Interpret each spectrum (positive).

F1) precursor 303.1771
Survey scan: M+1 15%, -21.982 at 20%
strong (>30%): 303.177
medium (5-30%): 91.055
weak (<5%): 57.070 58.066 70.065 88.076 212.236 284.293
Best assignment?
Low-mass fragments fit 91.055 C7H7+, 88.076 C4H10NO+, 70.065 C4H8N+, 58.066 C3H8N+, 57.070 C4H9+. Observed at 390 s. CE 40.

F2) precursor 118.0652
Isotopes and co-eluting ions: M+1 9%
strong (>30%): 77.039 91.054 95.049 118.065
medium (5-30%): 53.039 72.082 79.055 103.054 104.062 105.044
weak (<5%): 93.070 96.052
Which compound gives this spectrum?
Ion formula probably C8H8N+. Estimated probability 0.64. Observed at 390 s. CE 40.
Peaks: 118.065: precursor; 91.054: C7H7+; 79.055: C6H7+; 77.039: C6H5+; 53.039: C4H5+

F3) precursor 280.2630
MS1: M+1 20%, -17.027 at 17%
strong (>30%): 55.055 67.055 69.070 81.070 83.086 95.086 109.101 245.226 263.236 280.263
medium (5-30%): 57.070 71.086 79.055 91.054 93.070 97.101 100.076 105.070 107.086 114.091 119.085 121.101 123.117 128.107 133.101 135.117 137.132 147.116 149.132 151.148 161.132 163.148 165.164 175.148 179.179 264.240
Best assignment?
The ion is C18H34NO+. Class: Fatty Acyls. May be an in-source fragment. Estimated probability 1.00. Observed at 390 s. CE 40.
Peaks: 280.263: precursor; 245.226: C18H29+; 179.179: C13H23+; 165.164: C12H21+; 163.148: C12H19+; 151.148: C11H19+; 149.132: C11H17+; 147.116: C11H15+; 137.132: C10H17+; 135.117: C10H15+; 133.101: C10H13+; 128.107: C7H14NO+; 123.117: C9H15+; 121.101: C9H13+; 119.085: C9H11+; 114.091: C6H12NO+; 109.101: C8H13+; 107.086: C8H11+; 105.070: C8H9+; 100.076: C5H10NO+; 97.101: C7H13+; 95.086: C7H11+; 93.070: C7H9+; 91.054: C7H7+; 83.086: C6H11+; 81.070: C6H9+; 79.055: C6H7+; 71.086: C5H11+; 69.070: C5H9+; 67.055: C5H7+; 57.070: C4H9+; 55.055: C4H7+

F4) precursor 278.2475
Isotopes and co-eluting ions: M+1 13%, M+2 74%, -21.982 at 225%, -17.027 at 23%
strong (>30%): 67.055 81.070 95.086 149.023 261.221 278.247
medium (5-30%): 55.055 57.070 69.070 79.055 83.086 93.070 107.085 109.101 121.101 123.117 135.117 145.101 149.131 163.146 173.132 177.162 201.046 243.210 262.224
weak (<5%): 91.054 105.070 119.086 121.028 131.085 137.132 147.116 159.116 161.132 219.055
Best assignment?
Ion formula probably C18H32NO+. Estimated probability 0.88. Observed at 390 s. CE 40.
Peaks: 278.247: precursor; 261.221: C18H29O+; 161.132: C12H17+; 147.116: C11H15+; 145.101: C11H13+; 137.132: C10H17+; 135.117: C10H15+; 131.085: C10H11+; 123.117: C9H15+; 121.101: C9H13+; 119.086: C9H11+; 109.101: C8H13+; 107.085: C8H11+; 105.070: C8H9+; 95.086: C7H11+; 93.070: C7H9+; 91.054: C7H7+; 83.086: C6H11+; 81.070: C6H9+; 79.055: C6H7+; 69.070: C5H9+; 67.055: C5H7+; 57.070: C4H9+; 55.055: C4H7+

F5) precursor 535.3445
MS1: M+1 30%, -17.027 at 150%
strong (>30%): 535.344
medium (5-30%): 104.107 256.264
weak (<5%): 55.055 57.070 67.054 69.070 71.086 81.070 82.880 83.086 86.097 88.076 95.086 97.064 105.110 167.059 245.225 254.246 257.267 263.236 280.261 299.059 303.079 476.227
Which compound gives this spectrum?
Low-mass fragments fit 104.107 C5H14NO+, 95.086 C7H11+, 88.076 C4H10NO+, 86.097 C5H12N+, 83.086 C6H11+, 81.070 C6H9+, 71.086 C5H11+, 69.070 C5H9+, 67.054 C5H7+, 57.070 C4H9+. Observed at 390 s. CE 40.

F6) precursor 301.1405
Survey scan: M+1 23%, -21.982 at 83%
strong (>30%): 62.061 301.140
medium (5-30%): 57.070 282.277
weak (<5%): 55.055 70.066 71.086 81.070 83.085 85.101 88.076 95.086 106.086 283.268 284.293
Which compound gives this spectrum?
The ion is C16H22NaO4+. Another ion of the same compound would help confirm this. Observed at 391 s. CE 40.

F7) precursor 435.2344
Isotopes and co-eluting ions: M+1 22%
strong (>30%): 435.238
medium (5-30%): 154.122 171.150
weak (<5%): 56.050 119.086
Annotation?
The ion is C19H40KO8+. Another ion of the same compound would help confirm this. Observed at 391 s. CE 40.

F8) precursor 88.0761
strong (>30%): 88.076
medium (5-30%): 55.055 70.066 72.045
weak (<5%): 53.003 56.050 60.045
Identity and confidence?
Ion C4H10NO+, likely [M+H]+ of C4H9NO; structure open. Estimated probability 0.74. The spectrum may be mixed. Observed at 391 s. CE 40.
Peaks: 88.076: precursor; 72.045: C3H6NO+; 70.066: C4H8N+; 60.045: C2H6NO+; 56.050: C3H6N+
Ranked candidates for C4H9NO [M+H]+: Dimethylacetamide, CC(=O)N(C)C, p=34%; Butyramide, CCCC(N)=O, p=14%; Isobutyramide, CC(C)C(N)=O, p=11%; 3-aminobut-3-en-1-ol, C=C(N)CCO, p=4%; 3-iminobutan-1-ol, CC(=N)CCO, p=4%; not listed, p=33%

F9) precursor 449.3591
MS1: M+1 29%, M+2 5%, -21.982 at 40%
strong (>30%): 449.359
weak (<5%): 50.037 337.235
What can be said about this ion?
Ion C26H50NaO4+, likely [M+Na]+ of C26H50O4; structure open. Class: Fatty Acyls. Estimated probability 0.78. Observed at 391 s. CE 40.
Peaks: 449.359: precursor; 337.235: C18H34NaO4+
Ranked candidates for C26H50O4 [M+Na]+: bis (2ethylhexyl) sebacate, CCCCC(CC)COC(=O)CCCCCCCCC(=O)OCC(CC)CCCC, p=16%; Dioctyl sebacate, CCCCCCCCOC(=O)CCCCCCCCC(=O)OCCCCCCCC, p=12%; bis(6-methylheptyl) decanedioate, CC(C)CCCCCOC(=O)CCCCCCCCC(=O)OCCCCCC(C)C, p=7%; not listed, p=65%

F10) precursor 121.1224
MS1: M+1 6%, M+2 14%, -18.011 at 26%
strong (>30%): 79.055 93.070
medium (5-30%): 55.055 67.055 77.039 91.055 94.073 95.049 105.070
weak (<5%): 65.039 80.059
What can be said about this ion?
No confident match or formula. Observed at 391 s. CE 40.

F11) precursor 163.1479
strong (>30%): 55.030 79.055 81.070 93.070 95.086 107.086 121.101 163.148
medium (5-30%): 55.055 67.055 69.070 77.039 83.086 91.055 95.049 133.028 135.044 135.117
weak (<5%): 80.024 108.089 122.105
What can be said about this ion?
The ion is C12H19+. Estimated probability 1.00. The spectrum may be mixed. Observed at 391 s. CE 40.
Peaks: 163.148: precursor; 135.117: C10H15+; 121.101: C9H13+; 107.086: C8H11+; 95.086: C7H11+; 93.070: C7H9+; 91.055: C7H7+; 83.086: C6H11+; 81.070: C6H9+; 79.055: C6H7+; 77.039: C6H5+; 69.070: C5H9+; 67.055: C5H7+; 55.055: C4H7+

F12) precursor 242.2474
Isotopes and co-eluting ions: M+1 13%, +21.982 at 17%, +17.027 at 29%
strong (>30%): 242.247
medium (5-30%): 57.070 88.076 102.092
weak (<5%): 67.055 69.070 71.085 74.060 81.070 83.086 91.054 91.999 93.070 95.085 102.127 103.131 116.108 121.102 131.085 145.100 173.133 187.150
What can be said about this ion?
Tentatively Pentadecanamide, CCCCCCCCCCCCCCC(N)=O or a related isomer (C15H31NO, [M+H]+). Estimated probability 0.52. Observed at 391 s. CE 40.
Peaks: 242.247: precursor; 121.102: C9H13+; 116.108: C6H14NO+; 102.127: C6H16N+; 102.092: C5H12NO+; 95.085: C7H11+; 93.070: C7H9+; 88.076: C4H10NO+; 83.086: C6H11+; 81.070: C6H9+; 74.060: C3H8NO+; 71.085: C5H11+; 69.070: C5H9+; 67.055: C5H7+; 57.070: C4H9+
Ranked candidates for C15H31NO [M+H]+: Pentadecanamide, CCCCCCCCCCCCCCC(N)=O, p=28%; not listed, p=72%

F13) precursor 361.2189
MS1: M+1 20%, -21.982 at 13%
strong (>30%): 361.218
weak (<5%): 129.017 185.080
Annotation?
The ion is C16H34NaO7+. Another ion of the same compound would help confirm this. Observed at 391 s. CE 40.

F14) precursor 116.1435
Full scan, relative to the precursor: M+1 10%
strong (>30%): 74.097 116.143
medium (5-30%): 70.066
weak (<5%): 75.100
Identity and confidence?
Ion C7H18N+, likely [M+H]+ of C7H17N; structure open. Estimated probability 0.89. Observed at 391 s. CE 40.
Peaks: 116.143: precursor; 74.097: C4H12N+
Ranked candidates for C7H17N [M+H]+: Butylisopropylamine, CCCCNC(C)C, p=17%; methanidyl(dipropyl)azanium, [CH2-][NH+](CCC)CCC, p=3%; not listed, p=80%

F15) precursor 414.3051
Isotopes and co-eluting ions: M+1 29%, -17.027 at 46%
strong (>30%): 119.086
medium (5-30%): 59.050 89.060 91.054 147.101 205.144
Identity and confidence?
Ion C19H44NO8+, likely [M+NH4]+ of C19H40O8; structure open. Estimated probability 0.76. Observed at 391 s. CE 40.
Peaks: 205.144: C10H21O4+; 147.101: C7H15O3+; 119.086: C9H11+; 91.054: C7H7+; 89.060: C4H9O2+; 59.050: C3H7O+

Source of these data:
Organism: Homo sapiens
Acquired on: Thermo Q Exactive HF-X Orbitrap
Sample: method: positive ion mode; material: gastric cancer cells; genotype: non-targeting control shRNA; strain: SNU-668 Erastin-resistant; sample source: NC5; treatment: Control
Study: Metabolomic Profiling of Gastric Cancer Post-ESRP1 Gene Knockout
